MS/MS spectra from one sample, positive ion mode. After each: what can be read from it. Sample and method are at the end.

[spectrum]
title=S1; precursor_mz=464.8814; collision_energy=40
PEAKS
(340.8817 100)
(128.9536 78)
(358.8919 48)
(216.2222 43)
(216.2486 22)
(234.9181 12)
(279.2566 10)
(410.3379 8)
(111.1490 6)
Likely inorganic or metal-containing ion. Confidence 0.80. RT = 24.5 min

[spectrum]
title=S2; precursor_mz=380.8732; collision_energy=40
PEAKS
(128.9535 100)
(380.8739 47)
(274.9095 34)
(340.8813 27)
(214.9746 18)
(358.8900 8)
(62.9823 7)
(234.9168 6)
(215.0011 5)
Likely inorganic or metal-containing ion. Confidence 0.80. The spectrum may be mixed. RT = 24.5 min

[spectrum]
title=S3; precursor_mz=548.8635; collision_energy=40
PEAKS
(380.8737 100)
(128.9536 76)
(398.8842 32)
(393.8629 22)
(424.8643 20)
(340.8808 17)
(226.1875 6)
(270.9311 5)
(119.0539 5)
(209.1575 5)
Likely inorganic or metal-containing ion. Confidence 0.80. RT = 24.5 min

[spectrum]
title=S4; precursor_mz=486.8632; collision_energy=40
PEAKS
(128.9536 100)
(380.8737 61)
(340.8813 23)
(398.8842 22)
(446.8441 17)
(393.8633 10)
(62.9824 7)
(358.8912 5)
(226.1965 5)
Likely inorganic or metal-containing ion. Confidence 0.80. RT = 24.5 min

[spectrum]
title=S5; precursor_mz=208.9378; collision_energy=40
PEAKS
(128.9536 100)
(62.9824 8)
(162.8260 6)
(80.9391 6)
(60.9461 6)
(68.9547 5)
Likely inorganic or metal-containing ion. Confidence 0.65. RT = 24.5 min

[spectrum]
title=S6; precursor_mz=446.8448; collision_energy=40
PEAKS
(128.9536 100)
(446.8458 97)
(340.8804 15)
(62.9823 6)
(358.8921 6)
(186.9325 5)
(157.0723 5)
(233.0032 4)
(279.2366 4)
Likely inorganic or metal-containing ion. Confidence 0.80. RT = 24.5 min

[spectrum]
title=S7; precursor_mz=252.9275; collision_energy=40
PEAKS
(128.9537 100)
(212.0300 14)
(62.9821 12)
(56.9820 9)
Likely inorganic or metal-containing ion. Confidence 0.65. RT = 24.5 min

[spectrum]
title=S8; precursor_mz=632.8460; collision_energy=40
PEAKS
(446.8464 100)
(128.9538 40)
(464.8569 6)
Likely inorganic or metal-containing ion. Confidence 0.80. RT = 24.5 min

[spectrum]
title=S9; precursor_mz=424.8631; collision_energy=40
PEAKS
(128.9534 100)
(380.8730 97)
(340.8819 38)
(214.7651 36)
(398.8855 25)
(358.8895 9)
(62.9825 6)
Likely inorganic or metal-containing ion. Confidence 0.80. RT = 24.5 min

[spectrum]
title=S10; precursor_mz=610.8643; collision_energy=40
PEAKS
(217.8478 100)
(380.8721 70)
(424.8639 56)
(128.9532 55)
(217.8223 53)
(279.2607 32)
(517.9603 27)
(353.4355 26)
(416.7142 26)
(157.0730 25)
Likely inorganic or metal-containing ion. Confidence 0.65. RT = 24.5 min

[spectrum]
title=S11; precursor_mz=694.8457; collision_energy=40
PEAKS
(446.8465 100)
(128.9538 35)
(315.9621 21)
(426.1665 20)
Likely inorganic or metal-containing ion. Confidence 0.65. RT = 24.5 min

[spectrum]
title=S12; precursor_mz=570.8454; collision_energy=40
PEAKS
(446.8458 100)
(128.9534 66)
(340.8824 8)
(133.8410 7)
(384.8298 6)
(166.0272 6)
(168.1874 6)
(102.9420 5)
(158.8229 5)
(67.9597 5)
Likely inorganic or metal-containing ion. Confidence 0.80. RT = 24.6 min

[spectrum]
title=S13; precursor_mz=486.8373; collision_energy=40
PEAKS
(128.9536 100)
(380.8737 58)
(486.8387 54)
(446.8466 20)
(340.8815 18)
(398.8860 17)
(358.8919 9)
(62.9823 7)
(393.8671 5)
Likely inorganic or metal-containing ion. Confidence 0.80. The spectrum may be mixed. RT = 24.6 min

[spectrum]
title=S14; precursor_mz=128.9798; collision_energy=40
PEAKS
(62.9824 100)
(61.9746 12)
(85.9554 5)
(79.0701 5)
Likely inorganic or metal-containing ion. Confidence 0.65. The spectrum may be mixed. RT = 24.6 min

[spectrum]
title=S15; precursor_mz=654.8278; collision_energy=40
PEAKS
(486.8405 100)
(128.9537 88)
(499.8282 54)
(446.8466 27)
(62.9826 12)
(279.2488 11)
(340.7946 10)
Likely inorganic or metal-containing ion. Confidence 0.80. RT = 24.6 min

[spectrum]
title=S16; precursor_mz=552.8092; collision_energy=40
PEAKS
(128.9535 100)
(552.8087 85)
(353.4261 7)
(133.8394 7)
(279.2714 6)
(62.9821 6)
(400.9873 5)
Likely inorganic or metal-containing ion. Confidence 0.65. RT = 24.6 min

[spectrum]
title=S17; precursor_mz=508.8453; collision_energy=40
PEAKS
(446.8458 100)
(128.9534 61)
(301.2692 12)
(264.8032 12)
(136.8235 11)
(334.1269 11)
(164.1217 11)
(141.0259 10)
Likely inorganic or metal-containing ion. Confidence 0.65. RT = 24.6 min

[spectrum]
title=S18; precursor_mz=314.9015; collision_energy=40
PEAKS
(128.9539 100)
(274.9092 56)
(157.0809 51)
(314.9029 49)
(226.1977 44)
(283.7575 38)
Likely inorganic or metal-containing ion. Confidence 0.65. RT = 24.7 min

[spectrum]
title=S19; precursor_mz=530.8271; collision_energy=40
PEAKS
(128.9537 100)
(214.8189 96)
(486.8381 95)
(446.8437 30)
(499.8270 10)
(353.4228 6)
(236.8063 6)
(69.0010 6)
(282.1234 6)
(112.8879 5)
Likely inorganic or metal-containing ion. Confidence 0.80. RT = 24.7 min

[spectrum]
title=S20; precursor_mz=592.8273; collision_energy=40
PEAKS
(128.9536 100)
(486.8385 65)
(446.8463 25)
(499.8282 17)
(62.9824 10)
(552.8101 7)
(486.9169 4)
Likely inorganic or metal-containing ion. Confidence 0.80. RT = 24.7 min

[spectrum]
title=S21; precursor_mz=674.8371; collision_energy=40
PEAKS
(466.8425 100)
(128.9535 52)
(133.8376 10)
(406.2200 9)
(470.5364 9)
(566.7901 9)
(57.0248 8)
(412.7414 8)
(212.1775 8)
Likely inorganic or metal-containing ion. Confidence 0.65. RT = 24.7 min

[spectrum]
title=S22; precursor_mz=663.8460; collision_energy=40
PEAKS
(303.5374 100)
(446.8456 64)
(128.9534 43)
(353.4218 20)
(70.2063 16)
Likely inorganic or metal-containing ion. A better scan would help confirm this. Confidence 0.78. RT = 24.7 min

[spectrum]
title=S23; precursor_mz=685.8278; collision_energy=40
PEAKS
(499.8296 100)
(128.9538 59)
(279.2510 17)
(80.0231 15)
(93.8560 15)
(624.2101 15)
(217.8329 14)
Likely inorganic or metal-containing ion. Confidence 0.65. RT = 24.8 min

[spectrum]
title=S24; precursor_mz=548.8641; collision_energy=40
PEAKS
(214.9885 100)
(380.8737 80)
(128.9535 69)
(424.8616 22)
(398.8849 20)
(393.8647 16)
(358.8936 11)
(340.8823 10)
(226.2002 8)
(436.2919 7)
Likely inorganic or metal-containing ion. Confidence 0.80. RT = 25.0 min

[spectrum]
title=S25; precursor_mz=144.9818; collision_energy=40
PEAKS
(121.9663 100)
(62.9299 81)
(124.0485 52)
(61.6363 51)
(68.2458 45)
Likely inorganic or metal-containing ion. A better scan would help confirm this. Confidence 0.78. RT = 25.1 min

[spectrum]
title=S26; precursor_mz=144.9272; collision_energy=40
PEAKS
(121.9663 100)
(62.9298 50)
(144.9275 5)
Likely inorganic or metal-containing ion. Confidence 0.65. The spectrum may be mixed. RT = 25.4 min

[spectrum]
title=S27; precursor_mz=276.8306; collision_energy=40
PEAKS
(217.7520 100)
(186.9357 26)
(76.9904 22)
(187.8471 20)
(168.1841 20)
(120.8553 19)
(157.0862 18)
Likely inorganic or metal-containing ion. Confidence 0.65. RT = 25.7 min

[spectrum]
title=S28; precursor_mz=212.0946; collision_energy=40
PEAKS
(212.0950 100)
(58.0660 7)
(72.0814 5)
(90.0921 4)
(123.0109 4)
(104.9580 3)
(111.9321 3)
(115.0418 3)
Tentatively C[N+](C)(CCO)CCCS(=O)(=O)[O-] or a related isomer (C7H17NO4S, [M+H]+). Likely class: Organic sulfonic acids and derivatives. Confidence 0.51. RT = 26.2 min.
Annotated peaks: m/z 212.0950 C7H18NO4S+ (precursor); m/z 123.0109 C3H7O3S+; m/z 90.0921 C4H12NO+; m/z 72.0814 C4H10N+; m/z 58.0660 C3H8N+
Structure candidates for C7H17NO4S [M+H]+, most likely first: C[N+](C)(CCO)CCCS(=O)(=O)[O-], p=0.40; none of these, p=0.60

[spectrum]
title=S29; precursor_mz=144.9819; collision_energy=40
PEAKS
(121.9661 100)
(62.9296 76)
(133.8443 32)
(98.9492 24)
Likely inorganic or metal-containing ion. Confidence 0.65. RT = 26.3 min

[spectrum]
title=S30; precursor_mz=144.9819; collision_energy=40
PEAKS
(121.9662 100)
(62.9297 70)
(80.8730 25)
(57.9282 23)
Likely inorganic or metal-containing ion. Confidence 0.65. RT = 27.6 min

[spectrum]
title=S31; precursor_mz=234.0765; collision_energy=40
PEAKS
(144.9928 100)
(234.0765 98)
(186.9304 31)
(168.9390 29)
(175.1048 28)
Ion C7H17NNaO4S+, likely [M+Na]+ of C7H17NO4S; structure open. Likely class: Organic sulfonic acids and derivatives. A better scan would help confirm this. Confidence 0.92. RT = 28.5 min.
Annotated peaks: m/z 234.0765 C7H17NNaO4S+ (precursor); m/z 144.9928 C3H6NaO3S+
Structure candidates for C7H17NO4S [M+Na]+, most likely first: C[N+](C)(CCO)CCCS(=O)(=O)[O-], p=0.48; none of these, p=0.52

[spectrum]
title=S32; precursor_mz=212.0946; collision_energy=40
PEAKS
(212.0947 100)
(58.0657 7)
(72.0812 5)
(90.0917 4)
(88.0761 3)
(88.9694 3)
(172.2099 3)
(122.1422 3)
Ion C7H18NO4S+, likely [M+H]+ of C7H17NO4S; structure open. Likely class: Organic sulfonic acids and derivatives. Confidence 0.75. RT = 28.8 min.
Annotated peaks: m/z 212.0947 C7H18NO4S+ (precursor); m/z 90.0917 C4H12NO+; m/z 88.9694 C2HO2S+; m/z 88.0761 C4H10NO+; m/z 72.0812 C4H10N+; m/z 58.0657 C3H8N+
Structure candidates for C7H17NO4S [M+H]+, most likely first: C[N+](C)(CCO)CCCS(=O)(=O)[O-], p=0.38; none of these, p=0.62

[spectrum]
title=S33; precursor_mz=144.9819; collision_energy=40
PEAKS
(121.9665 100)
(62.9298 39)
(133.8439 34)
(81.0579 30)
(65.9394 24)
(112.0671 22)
Likely inorganic or metal-containing ion. Confidence 0.65. RT = 28.9 min

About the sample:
Mass spectrometer: Thermo Q Exactive Orbitrap
Preparation in this study: DMEM plus 10% FBS, with or without 0.2 mM hydrogen peroxide for 30 min, frozen, extracted with methanol plus amino acid internal standards, dried, reconstituted. ZIC-pHILIC column, Q Exactive Orbitrap.
Run type: medium control
Material: DMEM with 10% fetal bovine serum
Run details: chromatography: HILIC; SeQuant ZIC-pHILIC 5um polymer, 150x2.1mm; group: VEH
Project: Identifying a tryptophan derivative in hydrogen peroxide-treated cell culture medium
